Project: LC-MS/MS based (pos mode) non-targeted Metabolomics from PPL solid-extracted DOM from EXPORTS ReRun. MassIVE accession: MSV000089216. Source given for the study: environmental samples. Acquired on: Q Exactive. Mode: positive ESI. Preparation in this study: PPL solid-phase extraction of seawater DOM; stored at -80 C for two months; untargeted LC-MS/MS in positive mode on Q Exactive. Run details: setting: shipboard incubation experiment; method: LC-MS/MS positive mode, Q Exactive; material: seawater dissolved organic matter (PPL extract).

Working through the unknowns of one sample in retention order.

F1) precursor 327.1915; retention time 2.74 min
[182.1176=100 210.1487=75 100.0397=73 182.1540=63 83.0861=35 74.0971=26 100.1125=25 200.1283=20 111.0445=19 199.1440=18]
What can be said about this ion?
Tentative composition C16H27N2O5+.
Assigned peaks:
  74.0971: C4H12N+
  83.0861: C6H11+
  100.0397: C4H6NO2+
  100.1125: C6H14N+
  111.0445: C6H7O2+
  182.1176: C10H16NO2+
  182.1540: C11H20NO+
  199.1440: C10H19N2O2+
  200.1283: C10H18NO3+
  210.1487: C12H20NO2+

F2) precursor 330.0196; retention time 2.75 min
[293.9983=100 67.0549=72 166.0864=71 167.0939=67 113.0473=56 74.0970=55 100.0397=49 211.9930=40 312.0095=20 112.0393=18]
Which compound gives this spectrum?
Mass differences fit H2O to 312.0095, 2 H2O to 293.9983. Tentative formulas, best first: C12H13NO6PS+, score 0.85. The first would be C12H12NO6PS as [M+H]+. Assuming C12H13NO6PS+: fragment formulas: 312.0095 C12H11NO5PS+, 293.9983 C12H9NO4PS+, 166.0864 C9H12NO2+, 112.0393 C5H6NO2+, 100.0397 C4H6NO2+, 67.0549 C5H7+. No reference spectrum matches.

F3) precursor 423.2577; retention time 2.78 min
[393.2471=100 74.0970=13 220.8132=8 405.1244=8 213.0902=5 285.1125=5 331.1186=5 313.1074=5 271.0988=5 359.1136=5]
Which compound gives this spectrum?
Mass differences fit CH2O to 393.2471. Fragments with one fitting formula: 74.0970 C4H12N+. No confident formula. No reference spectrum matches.

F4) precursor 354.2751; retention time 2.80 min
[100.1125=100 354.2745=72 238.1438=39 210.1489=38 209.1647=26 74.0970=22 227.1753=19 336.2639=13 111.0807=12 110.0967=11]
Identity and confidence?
Likely formula C19H35N3O3 ([M+H]+, ion C19H36N3O3+).
Assigned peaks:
  74.0970: C4H12N+
  100.1125: C6H14N+
  110.0967: C7H12N+
  111.0807: C7H11O+
  209.1647: C12H21N2O+
  210.1489: C12H20NO2+
  227.1753: C12H23N2O2+
  238.1438: C13H20NO3+
  354.2745: precursor

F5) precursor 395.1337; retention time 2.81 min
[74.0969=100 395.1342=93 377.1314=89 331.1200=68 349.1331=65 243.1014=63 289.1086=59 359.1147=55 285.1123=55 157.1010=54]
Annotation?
Likely formula C19H22O9 ([M+H]+, ion C19H23O9+).
Assigned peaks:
  157.1010: C12H13+
  243.1014: C15H15O3+
  285.1123: C17H17O4+
  289.1086: C16H17O5+
  395.1342: precursor

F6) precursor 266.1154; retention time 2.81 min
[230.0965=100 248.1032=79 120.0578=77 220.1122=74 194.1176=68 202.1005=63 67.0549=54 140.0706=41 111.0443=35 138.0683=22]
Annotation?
Mass differences fit CH2O2 + H2O to 202.1005, C6H10O4 to 120.0578. Fragments with one fitting formula: 140.0706 C7H10NO2+, 111.0443 C6H7O2+, 67.0549 C5H7+. No confident formula. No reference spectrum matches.

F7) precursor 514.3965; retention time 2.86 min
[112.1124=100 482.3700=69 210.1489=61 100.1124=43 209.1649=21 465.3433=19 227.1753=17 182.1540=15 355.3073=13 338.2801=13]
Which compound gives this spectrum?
Fragments with one fitting formula: 112.1124 C7H14N+, 100.1124 C6H14N+. No confident formula. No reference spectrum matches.

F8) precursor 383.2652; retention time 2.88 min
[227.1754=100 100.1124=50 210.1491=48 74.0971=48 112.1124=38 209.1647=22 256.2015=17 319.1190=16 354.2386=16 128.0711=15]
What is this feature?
Likely formula C19H34N4O4 ([M+H]+, ion C19H35N4O4+). A better scan would help confirm this.
Assigned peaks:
  74.0971: C4H12N+
  100.1124: C6H14N+
  112.1124: C7H14N+
  128.0711: C6H10NO2+
  209.1647: C12H21N2O+
  210.1491: C12H20NO2+
  227.1754: C12H23N2O2+
  354.2386: C18H32N3O4+ (CH3N lost)

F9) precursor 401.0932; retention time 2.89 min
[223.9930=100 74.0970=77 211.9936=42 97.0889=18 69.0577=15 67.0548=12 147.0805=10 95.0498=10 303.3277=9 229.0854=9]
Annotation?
Fragments with one fitting formula: 147.0805 C10H11O+, 95.0498 C6H7O+, 74.0970 C4H12N+, 67.0548 C5H7+. No confident formula. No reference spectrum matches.

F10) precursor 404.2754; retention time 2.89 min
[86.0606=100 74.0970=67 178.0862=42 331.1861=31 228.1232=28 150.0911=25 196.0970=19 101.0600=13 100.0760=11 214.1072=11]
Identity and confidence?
Tentative composition C19H38N3O6+. This ion alone may not settle the call.
Assigned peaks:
  74.0970: C4H12N+
  86.0606: C4H8NO+
  100.0760: C5H10NO+
  101.0600: C5H9O2+
  150.0911: C9H12NO+
  178.0862: C10H12NO2+
  196.0970: C10H14NO3+
  214.1072: C10H16NO4+
  228.1232: C11H18NO4+

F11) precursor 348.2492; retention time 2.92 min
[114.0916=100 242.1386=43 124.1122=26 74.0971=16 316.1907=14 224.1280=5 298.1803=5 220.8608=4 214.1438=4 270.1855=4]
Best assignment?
Tentative composition C16H34N3O5+. This ion alone may not settle the call.
Assigned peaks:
  74.0971: C4H12N+
  114.0916: C6H12NO+
  124.1122: C8H14N+
  214.1438: C11H20NO3+

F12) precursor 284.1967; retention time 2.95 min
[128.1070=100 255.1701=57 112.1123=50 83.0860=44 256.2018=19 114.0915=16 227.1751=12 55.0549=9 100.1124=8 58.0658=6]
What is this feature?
Tentative composition C14H26N3O3+.
Assigned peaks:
  55.0549: C4H7+
  58.0658: C3H8N+
  83.0860: C6H11+
  100.1124: C6H14N+
  112.1123: C7H14N+
  114.0915: C6H12NO+
  128.1070: C7H14NO+
  227.1751: C12H23N2O2+ (C2H3NO lost)
  255.1701: C13H23N2O3+ (CH3N lost)
  256.2018: C13H26N3O2+ (CO lost)

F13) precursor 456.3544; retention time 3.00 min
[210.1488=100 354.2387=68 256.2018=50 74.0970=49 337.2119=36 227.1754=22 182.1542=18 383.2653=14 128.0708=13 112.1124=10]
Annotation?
Fragments with one fitting formula: 128.0708 C6H10NO2+, 112.1124 C7H14N+, 74.0970 C4H12N+. No confident formula. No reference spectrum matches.

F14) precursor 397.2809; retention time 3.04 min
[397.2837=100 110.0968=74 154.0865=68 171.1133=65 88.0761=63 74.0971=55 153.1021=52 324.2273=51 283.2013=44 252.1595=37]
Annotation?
Tentative composition C20H37N4O4+.
Assigned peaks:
  74.0971: C4H12N+
  88.0761: C4H10NO+
  110.0968: C7H12N+
  153.1021: C8H13N2O+
  154.0865: C8H12NO2+
  171.1133: C8H15N2O2+
  252.1595: C14H22NO3+
  397.2837: precursor

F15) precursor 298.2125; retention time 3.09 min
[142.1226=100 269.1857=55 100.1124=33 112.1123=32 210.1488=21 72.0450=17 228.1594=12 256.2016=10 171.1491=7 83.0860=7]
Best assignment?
Likely formula C15H27N3O3 ([M+H]+, ion C15H28N3O3+). A better scan would help confirm this.
Assigned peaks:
  72.0450: C3H6NO+
  83.0860: C6H11+
  100.1124: C6H14N+
  112.1123: C7H14N+
  142.1226: C8H16NO+
  171.1491: C9H19N2O+
  210.1488: C12H20NO2+ (C3H8N2O lost)
  228.1594: C12H22NO3+ (C3H6N2 lost)
  256.2016: C13H26N3O2+ (C2H2O lost)
  269.1857: C14H25N2O3+ (CH3N lost)

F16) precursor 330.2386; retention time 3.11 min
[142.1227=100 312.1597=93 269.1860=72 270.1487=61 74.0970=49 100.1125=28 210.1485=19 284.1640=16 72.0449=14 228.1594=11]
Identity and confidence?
Fragments with one fitting formula: 142.1227 C8H16NO+, 100.1125 C6H14N+, 74.0970 C4H12N+, 72.0449 C3H6NO+. No confident formula. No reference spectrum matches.

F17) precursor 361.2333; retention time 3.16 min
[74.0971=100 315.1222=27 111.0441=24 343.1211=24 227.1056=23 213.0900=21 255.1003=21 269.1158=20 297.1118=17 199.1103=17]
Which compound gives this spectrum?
Tentative composition C17H33N2O6+. This ion alone may not settle the call.

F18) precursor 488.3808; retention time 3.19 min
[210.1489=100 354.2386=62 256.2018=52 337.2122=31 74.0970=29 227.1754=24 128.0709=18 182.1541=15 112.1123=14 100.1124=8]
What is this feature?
Tentative composition C24H50N5O5+. This ion alone may not settle the call.
Assigned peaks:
  74.0970: C4H12N+
  100.1124: C6H14N+
  112.1123: C7H14N+
  128.0709: C6H10NO2+
  182.1541: C11H20NO+
  210.1489: C12H20NO2+
  227.1754: C12H23N2O2+
  256.2018: C13H26N3O2+

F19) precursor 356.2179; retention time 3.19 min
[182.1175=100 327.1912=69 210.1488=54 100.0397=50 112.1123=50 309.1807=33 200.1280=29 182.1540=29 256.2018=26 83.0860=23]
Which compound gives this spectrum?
Tentative composition C17H30N3O5+.
Assigned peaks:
  83.0860: C6H11+
  100.0397: C4H6NO2+
  112.1123: C7H14N+
  182.1175: C10H16NO2+
  182.1540: C11H20NO+
  200.1280: C10H18NO3+
  210.1488: C12H20NO2+
  256.2018: C13H26N3O2+

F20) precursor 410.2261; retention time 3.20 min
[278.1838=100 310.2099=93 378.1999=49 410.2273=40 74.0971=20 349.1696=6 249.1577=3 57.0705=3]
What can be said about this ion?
Tentative composition C18H33N3NaO6+. This ion alone may not settle the call.
Assigned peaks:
  74.0971: C4H12N+
  278.1838: C13H25N3NaO2+
  378.1999: C17H29N3NaO5+ (CH4O lost)
  410.2273: precursor

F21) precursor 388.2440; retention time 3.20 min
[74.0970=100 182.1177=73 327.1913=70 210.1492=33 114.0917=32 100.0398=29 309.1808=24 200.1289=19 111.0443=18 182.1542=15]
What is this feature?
Tentative composition C18H34N3O6+. A better scan would help confirm this.
Assigned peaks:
  74.0970: C4H12N+
  100.0398: C4H6NO2+
  111.0443: C6H7O2+
  114.0917: C6H12NO+
  182.1177: C10H16NO2+
  182.1542: C11H20NO+
  200.1289: C10H18NO3+
  210.1492: C12H20NO2+
  309.1808: C16H25N2O4+ (C2H9NO2 lost)
  327.1913: C16H27N2O5+ (C2H7NO lost)

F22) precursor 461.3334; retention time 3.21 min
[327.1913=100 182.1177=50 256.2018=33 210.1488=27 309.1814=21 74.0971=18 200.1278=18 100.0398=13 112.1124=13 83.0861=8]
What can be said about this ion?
Fragments with one fitting formula: 112.1124 C7H14N+, 100.0398 C4H6NO2+, 83.0861 C6H11+, 74.0971 C4H12N+. No confident formula. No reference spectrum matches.

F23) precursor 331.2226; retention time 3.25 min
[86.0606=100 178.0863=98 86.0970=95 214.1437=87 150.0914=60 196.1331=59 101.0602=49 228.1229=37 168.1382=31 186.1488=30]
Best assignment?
Likely formula C16H30N2O5 ([M+H]+, ion C16H31N2O5+).
Assigned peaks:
  86.0606: C4H8NO+
  86.0970: C5H12N+
  101.0602: C5H9O2+
  150.0914: C9H12NO+
  168.1382: C10H18NO+
  178.0863: C10H12NO2+
  186.1488: C10H20NO2+
  196.1331: C11H18NO2+
  214.1437: C11H20NO3+
  228.1229: C11H18NO4+

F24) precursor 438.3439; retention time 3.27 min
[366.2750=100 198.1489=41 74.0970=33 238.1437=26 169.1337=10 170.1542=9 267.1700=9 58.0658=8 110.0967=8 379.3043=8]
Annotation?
Fragments with one fitting formula: 170.1542 C10H20NO+, 169.1337 C9H17N2O+, 110.0967 C7H12N+, 74.0970 C4H12N+, 58.0658 C3H8N+. Tentative formulas, best first: C23H44N5O3+, score 0.29. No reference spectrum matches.

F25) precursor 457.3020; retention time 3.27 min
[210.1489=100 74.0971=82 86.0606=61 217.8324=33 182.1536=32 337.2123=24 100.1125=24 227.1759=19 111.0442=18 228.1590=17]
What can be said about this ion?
Likely formula C22H40N4O6 ([M+H]+, ion C22H41N4O6+). A better scan would help confirm this.
Structure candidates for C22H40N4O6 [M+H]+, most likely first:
  NC(=O)CCCCC(=O)NCCCCCCNC(=O)CCCCC(=O)NCCCC(=O)O (in silico): 15%
  something else: 85%
Assigned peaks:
  74.0971: C4H12N+
  86.0606: C4H8NO+
  100.1125: C6H14N+
  111.0442: C6H7O2+
  182.1536: C11H20NO+
  210.1489: C12H20NO2+
  227.1759: C12H23N2O2+
  337.2123: C18H29N2O4+

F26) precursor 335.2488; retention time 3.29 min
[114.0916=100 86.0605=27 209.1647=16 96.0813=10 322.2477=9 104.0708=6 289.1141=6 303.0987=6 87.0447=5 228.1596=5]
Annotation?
Fragments with one fitting formula: 114.0916 C6H12NO+, 104.0708 C4H10NO2+, 96.0813 C6H10N+, 87.0447 C4H7O2+, 86.0605 C4H8NO+. No confident formula. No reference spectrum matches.

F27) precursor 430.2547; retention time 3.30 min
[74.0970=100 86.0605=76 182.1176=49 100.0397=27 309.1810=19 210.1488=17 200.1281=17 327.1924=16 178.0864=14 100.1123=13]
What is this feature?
Likely formula C20H35N3O7 ([M+H]+, ion C20H36N3O7+). A better scan would help confirm this.
Structure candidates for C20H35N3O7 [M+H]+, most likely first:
  O=C(O)CCCNC(=O)CCCCC(=O)NCCCCCCNC(=O)CCC(=O)O (in silico): 15%
  something else: 85%
Assigned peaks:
  74.0970: C4H12N+
  86.0605: C4H8NO+
  100.0397: C4H6NO2+
  100.1123: C6H14N+
  178.0864: C10H12NO2+
  182.1176: C10H16NO2+
  200.1281: C10H18NO3+
  210.1488: C12H20NO2+
  309.1810: C16H25N2O4+
  327.1924: C16H27N2O5+

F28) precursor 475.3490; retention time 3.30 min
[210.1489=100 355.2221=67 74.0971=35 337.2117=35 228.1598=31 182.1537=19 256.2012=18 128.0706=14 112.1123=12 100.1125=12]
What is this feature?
Fragments with one fitting formula: 128.0706 C6H10NO2+, 112.1123 C7H14N+, 100.1125 C6H14N+, 74.0971 C4H12N+. No confident formula. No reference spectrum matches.

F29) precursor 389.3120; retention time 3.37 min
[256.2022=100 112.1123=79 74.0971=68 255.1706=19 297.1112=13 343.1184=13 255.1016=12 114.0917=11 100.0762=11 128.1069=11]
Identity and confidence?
Fragments with one fitting formula: 128.1069 C7H14NO+, 114.0917 C6H12NO+, 112.1123 C7H14N+, 100.0762 C5H10NO+, 74.0971 C4H12N+. No confident formula. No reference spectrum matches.

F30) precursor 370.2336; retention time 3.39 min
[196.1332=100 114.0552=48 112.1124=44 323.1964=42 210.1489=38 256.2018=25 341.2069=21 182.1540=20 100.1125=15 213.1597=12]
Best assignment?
Tentative composition C18H32N3O5+.
Assigned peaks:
  100.1125: C6H14N+
  112.1124: C7H14N+
  114.0552: C5H8NO2+
  182.1540: C11H20NO+
  196.1332: C11H18NO2+
  210.1489: C12H20NO2+
  213.1597: C11H21N2O2+
  256.2018: C13H26N3O2+
  341.2069: C17H29N2O5+ (CH3N lost)

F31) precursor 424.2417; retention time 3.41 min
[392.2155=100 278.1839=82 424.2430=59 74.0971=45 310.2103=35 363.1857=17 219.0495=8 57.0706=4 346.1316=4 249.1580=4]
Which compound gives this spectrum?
Mass differences fit CH4O to 392.2155, C6H10O4 to 278.1839. Fragments with one fitting formula: 74.0971 C4H12N+. No confident formula. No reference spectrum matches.

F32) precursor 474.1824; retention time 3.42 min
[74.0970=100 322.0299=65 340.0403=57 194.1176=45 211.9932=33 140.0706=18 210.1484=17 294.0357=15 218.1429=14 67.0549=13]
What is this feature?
Fragments with one fitting formula: 140.0706 C7H10NO2+, 74.0970 C4H12N+. No confident formula. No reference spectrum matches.

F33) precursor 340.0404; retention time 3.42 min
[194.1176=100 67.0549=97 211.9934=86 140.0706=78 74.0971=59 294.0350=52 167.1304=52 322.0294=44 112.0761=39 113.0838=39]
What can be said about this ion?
Mass differences fit CH2O2 to 294.0350. Fragments with one fitting formula: 112.0761 C6H10NO+, 74.0971 C4H12N+. No confident formula. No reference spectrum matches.

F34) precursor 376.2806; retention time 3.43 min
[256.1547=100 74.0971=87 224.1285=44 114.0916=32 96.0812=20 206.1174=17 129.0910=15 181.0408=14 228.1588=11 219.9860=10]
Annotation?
Fragments with one fitting formula: 129.0910 C7H13O2+, 114.0916 C6H12NO+, 96.0812 C6H10N+, 74.0971 C4H12N+. No confident formula. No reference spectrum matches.
